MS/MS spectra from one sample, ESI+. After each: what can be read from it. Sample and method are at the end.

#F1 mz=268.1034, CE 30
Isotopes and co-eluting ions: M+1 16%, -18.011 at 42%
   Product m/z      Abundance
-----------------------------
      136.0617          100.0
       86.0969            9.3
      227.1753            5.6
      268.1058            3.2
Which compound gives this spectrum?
Likely formula C10H13N5O4 ([M+H]+, ion C10H14N5O4+). Likely class: Purine nucleosides. Confidence 0.79. Elutes at 618 s.
Ranked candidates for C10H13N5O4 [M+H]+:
29% Adenosine, Nc1ncnc2c1ncn2C1OC(CO)C(O)C1O
14% 2-(6-aminopurin-9-yl)-5-methoxyoxolane-3,4-diol, COC1OC(n2cnc3c(N)ncnc32)C(O)C1O
3% 2-(hydroxymethyl)-5-(2-imino-1H-purin-9-yl)oxolane-3,4-diol, N=c1nc2c(c[nH]1)ncn2C1OC(CO)C(O)C1O
54% not listed
Peak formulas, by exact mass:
136.0617 = C5H6N5+
268.1058 = C10H14N5O4+ precursor

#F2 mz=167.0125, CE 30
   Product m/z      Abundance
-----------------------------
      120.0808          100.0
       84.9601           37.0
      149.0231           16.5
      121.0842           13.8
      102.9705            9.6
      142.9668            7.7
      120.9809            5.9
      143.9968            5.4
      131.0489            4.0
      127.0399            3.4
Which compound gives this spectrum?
No formula scored well. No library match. The spectrum may be mixed. Elutes at 631 s.

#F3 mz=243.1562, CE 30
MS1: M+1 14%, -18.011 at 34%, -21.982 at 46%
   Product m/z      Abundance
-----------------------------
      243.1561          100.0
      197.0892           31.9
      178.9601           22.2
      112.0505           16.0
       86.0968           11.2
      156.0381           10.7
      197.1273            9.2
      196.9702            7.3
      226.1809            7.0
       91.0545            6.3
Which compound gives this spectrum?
Low-mass fragments fit 112.0505 C4H6N3O+. No formula scored well. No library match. Elutes at 631 s.

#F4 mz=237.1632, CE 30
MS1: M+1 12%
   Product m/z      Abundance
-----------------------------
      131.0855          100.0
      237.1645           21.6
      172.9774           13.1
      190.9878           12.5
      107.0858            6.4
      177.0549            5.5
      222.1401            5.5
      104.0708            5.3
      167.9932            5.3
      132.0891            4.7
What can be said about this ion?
Ion formula probably C18H21+. The call may need more than this one scan. Confidence 0.83. Elutes at 627 s.
Ranked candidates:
6% 1,1-bis(3,5-dimethylphenyl)ethanol, Cc1cc(C)cc(C(C)(O)c2cc(C)cc(C)c2)c1 as [M+H-H2O]+
4% 4-[1-(3,4-dimethylphenyl)ethenyl]-1,2-dimethylbenzene, C=C(c1ccc(C)c(C)c1)c1ccc(C)c(C)c1 as [M+H]+
3% 1-[1-(3,5-dimethylphenyl)ethenyl]-3,5-dimethylbenzene, C=C(c1cc(C)cc(C)c1)c1cc(C)cc(C)c1 as [M+H]+
87% not listed
Peak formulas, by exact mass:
107.0858 = C8H11+
131.0855 = C10H11+
237.1645 = C18H21+ precursor

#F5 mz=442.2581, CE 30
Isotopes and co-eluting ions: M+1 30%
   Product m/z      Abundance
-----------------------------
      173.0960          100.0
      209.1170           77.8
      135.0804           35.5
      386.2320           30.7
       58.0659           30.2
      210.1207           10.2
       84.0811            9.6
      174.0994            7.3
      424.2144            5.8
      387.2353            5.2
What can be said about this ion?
Ion formula probably C26H36NO5+. Confidence 0.79. Elutes at 627 s.
Peak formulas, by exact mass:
58.0659 = C3H8N+
84.0811 = C5H10N+
135.0804 = C9H11O+
173.0960 = C12H13O+
209.1170 = C12H17O3+

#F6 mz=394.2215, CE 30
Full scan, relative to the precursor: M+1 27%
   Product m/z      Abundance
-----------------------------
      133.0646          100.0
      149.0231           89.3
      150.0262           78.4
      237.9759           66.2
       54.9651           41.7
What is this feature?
Ion formula probably C21H32NO6+. Confidence 0.62. Elutes at 620 s.
Peak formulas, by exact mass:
133.0646 = C9H9O+
149.0231 = C8H5O3+

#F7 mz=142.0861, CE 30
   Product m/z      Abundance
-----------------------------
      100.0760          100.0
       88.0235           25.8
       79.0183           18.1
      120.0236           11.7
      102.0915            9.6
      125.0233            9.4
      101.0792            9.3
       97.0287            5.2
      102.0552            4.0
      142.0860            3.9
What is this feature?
Likely formula C7H11NO2 ([M+H]+, ion C7H12NO2+). Confidence 0.80. The spectrum may be mixed. Elutes at 614 s.
Peak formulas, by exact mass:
79.0183 = C5H3O+
97.0287 = C5H5O2+
100.0760 = C5H10NO+
102.0552 = C4H8NO2+
142.0860 = C7H12NO2+ precursor

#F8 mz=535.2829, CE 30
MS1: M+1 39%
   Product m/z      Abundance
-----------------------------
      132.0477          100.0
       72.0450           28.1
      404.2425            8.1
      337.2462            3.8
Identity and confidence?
Low-mass fragments fit 72.0450 C3H6NO+. Formula candidates: C28H43N2O6S+, score 0.37. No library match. Elutes at 630 s.

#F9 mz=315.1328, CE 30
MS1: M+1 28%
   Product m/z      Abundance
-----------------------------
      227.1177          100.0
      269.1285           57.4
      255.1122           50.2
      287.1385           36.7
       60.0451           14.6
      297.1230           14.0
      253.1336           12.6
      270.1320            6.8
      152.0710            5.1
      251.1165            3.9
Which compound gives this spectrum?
Likely formula C17H18N2O4 ([M+H]+, ion C17H19N2O4+). Confidence 0.80. Elutes at 630 s.
Ranked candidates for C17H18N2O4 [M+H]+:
27% C=CC1=C(C)C(=O)NC1=Cc1[nH]c(C=O)c(CCC(=O)O)c1C
6% C=CC1=C(C)C(=Cc2[nH]c(C=O)c(CCC(=O)O)c2C)NC1=O
67% not listed
Peak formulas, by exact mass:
60.0451 = C2H6NO+
152.0710 = C8H10NO2+
227.1177 = C14H15N2O+
253.1336 = C16H17N2O+
269.1285 = C16H17N2O2+

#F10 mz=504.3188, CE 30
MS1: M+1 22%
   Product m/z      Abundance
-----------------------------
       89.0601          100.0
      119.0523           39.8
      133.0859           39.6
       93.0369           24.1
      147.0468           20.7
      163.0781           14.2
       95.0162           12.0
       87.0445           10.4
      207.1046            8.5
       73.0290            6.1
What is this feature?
Low-mass fragments fit 133.0859 C6H13O3+, 89.0601 C4H9O2+, 87.0445 C4H7O2+, 73.0290 C3H5O2+. Often a marker: 133.0859 (polyethylene glycol unit), 89.0601 (polyethylene glycol unit); isomers are possible. No formula scored well. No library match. Elutes at 623 s.

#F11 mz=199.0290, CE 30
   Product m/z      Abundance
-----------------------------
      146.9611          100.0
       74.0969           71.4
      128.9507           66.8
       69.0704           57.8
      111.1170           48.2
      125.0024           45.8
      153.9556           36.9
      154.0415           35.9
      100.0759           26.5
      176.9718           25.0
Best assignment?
Likely iron adduct ion: FeC7H13NO2+. Confidence 0.96. The spectrum may be mixed. Elutes at 619 s.

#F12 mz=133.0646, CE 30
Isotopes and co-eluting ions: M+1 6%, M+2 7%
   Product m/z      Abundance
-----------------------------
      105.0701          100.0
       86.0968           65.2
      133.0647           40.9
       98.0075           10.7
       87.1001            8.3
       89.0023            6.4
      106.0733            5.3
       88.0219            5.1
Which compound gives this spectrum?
Mass differences fit CO to 105.0701. Low-mass fragments fit 105.0701 C8H9+, 86.0968 C5H12N+. Often a marker: 86.0968 (leucine or isoleucine immonium); isomers are possible. No formula scored well. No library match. Elutes at 620 s.

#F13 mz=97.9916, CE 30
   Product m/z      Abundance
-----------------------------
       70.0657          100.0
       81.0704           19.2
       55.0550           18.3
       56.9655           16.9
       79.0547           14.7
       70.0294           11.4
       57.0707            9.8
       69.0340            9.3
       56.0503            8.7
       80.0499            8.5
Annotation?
No formula scored well. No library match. The spectrum may be mixed. Elutes at 614 s.

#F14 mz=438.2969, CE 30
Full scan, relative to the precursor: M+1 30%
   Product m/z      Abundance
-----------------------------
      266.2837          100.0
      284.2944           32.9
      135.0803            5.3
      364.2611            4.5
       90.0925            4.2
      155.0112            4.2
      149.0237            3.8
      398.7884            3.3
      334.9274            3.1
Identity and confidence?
Ion formula C21H45NO6P+; adduct and structure open. Elutes at 632 s.

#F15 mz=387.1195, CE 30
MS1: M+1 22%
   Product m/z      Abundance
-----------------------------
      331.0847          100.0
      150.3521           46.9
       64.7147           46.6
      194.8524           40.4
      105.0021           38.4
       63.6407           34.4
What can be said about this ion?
Ion formula C19H24KO6+; adduct and structure open. This ion alone may not settle the call. Some main peaks are unassigned, so the spectrum may be mixed. Elutes at 620 s.

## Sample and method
Source: Mus musculus
Mass spectrometer: Thermo Q Exactive Orbitrap
Material: kidney
Treatment: unilateral ischemia-reperfusion (UIR)
Time: day 21 after surgery
Strain: C57BL/6
Method: positive mode
Sample: surgery: UIR
Project: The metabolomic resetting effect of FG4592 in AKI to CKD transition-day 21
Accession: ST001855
